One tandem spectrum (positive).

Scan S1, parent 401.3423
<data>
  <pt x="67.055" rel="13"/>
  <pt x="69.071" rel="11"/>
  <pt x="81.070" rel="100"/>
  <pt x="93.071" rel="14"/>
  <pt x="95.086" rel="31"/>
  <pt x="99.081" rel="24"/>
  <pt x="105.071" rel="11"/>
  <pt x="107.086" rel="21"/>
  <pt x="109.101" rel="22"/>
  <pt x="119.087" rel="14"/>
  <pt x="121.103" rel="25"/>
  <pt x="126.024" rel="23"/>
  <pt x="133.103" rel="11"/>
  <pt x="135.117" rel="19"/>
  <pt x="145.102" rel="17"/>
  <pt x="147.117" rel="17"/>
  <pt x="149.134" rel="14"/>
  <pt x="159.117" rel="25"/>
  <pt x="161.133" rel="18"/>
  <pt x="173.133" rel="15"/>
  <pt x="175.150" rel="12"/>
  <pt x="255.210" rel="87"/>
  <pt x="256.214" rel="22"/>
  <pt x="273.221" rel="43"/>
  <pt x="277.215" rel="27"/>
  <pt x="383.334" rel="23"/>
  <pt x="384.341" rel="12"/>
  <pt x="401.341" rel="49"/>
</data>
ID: Ion formula C27H45O2+; adduct and structure open. This scan alone may not settle the call. Estimated probability 0.97. RT = 292 s

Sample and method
Sample origin: Mus musculus
Acquired on: Q-Exactive
Preparation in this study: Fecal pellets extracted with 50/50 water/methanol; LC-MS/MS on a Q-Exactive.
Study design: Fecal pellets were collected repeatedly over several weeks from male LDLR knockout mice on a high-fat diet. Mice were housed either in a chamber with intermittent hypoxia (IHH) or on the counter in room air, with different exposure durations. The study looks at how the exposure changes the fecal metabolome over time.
Extract: 50/50 water/methanol
Latitude and longitude as deposited: 32.84 N, 117.26 W
Genotype: LDLR knockout
Setting: In chamber
Time: collection 4
Cage: 1
Material: feces
Medium: high-fat diet
Dose: 8 weeks
Treatment: intermittent hypoxia (IHH)
Title: Mouse Fecal Metabolites
Tags: Mouse, Fecal, Feces
